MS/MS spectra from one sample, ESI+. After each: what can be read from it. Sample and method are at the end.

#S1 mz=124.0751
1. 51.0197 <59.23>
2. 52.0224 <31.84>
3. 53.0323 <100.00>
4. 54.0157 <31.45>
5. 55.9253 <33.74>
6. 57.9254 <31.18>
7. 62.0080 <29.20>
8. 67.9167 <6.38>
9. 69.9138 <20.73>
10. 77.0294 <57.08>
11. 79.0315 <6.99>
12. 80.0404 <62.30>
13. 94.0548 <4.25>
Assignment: Composition C7H10NO+; not identified further. Much of the strong signal is not assigned to this ion. Retention time: 33 s.

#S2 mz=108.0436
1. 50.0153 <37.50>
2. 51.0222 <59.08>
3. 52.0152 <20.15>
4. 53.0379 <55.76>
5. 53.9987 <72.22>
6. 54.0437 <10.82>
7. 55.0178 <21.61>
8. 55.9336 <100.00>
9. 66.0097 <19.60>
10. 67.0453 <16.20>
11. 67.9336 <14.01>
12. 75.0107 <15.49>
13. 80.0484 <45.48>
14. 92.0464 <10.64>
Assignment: Losses from the precursor: CO to 80.0484. Ion C6H6NO+, likely [M+H]+ of C6H5NO; structure open. Retention time: 27 s.

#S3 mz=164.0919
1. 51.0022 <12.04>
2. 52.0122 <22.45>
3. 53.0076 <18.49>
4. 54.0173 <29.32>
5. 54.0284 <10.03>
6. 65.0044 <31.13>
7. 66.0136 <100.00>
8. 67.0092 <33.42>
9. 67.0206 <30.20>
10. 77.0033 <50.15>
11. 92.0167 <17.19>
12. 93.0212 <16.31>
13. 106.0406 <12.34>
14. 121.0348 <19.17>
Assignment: Composition C7H10N5+; not identified further. A better scan would help confirm this. Much of the strong signal is not assigned to this ion. Retention time: 35 s.

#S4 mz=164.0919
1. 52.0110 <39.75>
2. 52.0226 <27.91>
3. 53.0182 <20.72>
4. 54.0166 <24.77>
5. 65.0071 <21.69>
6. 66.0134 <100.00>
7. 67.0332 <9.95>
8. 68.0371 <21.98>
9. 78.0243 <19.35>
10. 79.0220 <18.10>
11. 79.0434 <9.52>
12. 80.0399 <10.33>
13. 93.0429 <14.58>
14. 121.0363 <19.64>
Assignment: Best ion formula, uncertain: C7H10N5+. A better scan would help confirm this. Much of the strong signal is not assigned to this ion. Retention time: 37 s.

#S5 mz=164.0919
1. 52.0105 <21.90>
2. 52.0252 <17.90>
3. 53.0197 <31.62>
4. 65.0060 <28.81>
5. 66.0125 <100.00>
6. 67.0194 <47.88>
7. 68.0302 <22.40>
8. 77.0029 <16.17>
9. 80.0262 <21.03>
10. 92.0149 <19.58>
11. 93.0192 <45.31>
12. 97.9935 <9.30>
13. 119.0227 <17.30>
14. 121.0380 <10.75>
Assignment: Composition C7H10N5+; not identified further. A better scan would help confirm this. Much of the strong signal is not assigned to this ion. Retention time: 35 s.

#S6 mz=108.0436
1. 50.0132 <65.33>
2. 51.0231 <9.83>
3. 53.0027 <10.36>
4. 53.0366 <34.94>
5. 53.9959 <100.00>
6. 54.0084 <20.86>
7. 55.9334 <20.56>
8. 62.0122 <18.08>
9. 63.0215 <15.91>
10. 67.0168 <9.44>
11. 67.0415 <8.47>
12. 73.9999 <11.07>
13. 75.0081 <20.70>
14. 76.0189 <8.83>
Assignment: Losses from the precursor: CH3NO to 63.0215. Ion C6H6NO+, likely [M+H]+ of C6H5NO; structure open. Much of the strong signal is not assigned to this ion. Retention time: 27 s.

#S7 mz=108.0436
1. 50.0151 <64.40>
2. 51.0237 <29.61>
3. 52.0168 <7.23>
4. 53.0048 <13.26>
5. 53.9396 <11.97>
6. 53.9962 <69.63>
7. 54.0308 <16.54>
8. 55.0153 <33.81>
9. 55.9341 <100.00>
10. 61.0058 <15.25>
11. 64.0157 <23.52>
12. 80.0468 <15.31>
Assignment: Ion C6H6NO+, likely [M+H]+ of C6H5NO; structure open. Much of the strong signal is not assigned to this ion. Retention time: 30 s.

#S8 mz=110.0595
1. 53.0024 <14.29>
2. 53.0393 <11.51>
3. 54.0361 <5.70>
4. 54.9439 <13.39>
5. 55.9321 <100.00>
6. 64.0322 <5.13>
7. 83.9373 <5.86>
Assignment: Composition C6H8NO+; not identified further. A better scan would help confirm this. Much of the strong signal is not assigned to this ion. Retention time: 29 s.

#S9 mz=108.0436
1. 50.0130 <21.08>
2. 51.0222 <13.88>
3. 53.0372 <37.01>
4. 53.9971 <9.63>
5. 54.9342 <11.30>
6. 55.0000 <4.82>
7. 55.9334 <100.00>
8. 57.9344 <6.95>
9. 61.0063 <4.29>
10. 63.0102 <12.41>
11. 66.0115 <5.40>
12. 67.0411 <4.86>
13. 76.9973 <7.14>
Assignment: Ion C6H6NO+, likely [M+H]+ of C6H5NO; structure open. Much of the strong signal is not assigned to this ion. Retention time: 30 s.

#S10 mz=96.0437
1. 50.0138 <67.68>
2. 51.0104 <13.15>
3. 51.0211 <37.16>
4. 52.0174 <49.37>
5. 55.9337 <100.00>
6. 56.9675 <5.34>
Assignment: Composition C5H6NO+; not identified further. A better scan would help confirm this. Much of the strong signal is not assigned to this ion. Retention time: 30 s.

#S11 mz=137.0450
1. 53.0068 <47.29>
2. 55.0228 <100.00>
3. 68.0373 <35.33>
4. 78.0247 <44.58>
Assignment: Composition C5H5N4O+; not identified further. A better scan would help confirm this. Much of the strong signal is not assigned to this ion. Retention time: 33 s.

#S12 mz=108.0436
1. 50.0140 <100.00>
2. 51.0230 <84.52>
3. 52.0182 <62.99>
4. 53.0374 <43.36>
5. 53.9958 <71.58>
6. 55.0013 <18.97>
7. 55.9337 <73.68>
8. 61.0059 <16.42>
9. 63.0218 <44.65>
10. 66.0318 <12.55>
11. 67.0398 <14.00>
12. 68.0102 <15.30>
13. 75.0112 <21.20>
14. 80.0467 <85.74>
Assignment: Losses from the precursor: CH3NO to 63.0218. Ion C6H6NO+, likely [M+H]+ of C6H5NO; structure open. Retention time: 25 s.

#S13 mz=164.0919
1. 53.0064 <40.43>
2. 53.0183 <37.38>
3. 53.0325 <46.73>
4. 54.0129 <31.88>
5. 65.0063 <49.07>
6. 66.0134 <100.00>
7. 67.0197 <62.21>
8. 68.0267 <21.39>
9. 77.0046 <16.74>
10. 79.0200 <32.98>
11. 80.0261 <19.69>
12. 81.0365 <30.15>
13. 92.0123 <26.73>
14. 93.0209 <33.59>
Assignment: Composition C7H10N5+; not identified further. A better scan would help confirm this. Much of the strong signal is not assigned to this ion. Retention time: 36 s.

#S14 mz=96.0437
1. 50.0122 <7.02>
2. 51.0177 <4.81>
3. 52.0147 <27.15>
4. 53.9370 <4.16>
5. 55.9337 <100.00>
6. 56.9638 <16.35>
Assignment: Composition C5H6NO+; not identified further. A better scan would help confirm this. Much of the strong signal is not assigned to this ion. Retention time: 31 s.

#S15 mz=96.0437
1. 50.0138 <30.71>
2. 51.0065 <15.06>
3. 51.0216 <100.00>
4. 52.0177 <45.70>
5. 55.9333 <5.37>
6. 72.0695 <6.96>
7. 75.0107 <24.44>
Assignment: Losses from the precursor: CH3NO to 51.0216. Ion C5H6NO+, likely [M+H]+ of C5H5NO; structure open. Retention time: 27 s.
Possible structures for C5H5NO [M+H]+ (probability): 2-Pyridone, O=c1cccc[nH]1 (0.33) | pyran-4-imine, N=c1ccocc1 (0.06) | 4-Pyridinol, O=c1cc[nH]cc1 (0.05) | 3-hydroxypyridine, Oc1cccnc1 (0.03) | none of these (0.53)

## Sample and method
Species: Antarctic bacteria
MS platform: Agilent QTOF
Preparation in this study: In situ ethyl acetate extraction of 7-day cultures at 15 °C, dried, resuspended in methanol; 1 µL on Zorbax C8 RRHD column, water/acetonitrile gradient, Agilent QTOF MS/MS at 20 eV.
Sample metadata: medium: M2
Data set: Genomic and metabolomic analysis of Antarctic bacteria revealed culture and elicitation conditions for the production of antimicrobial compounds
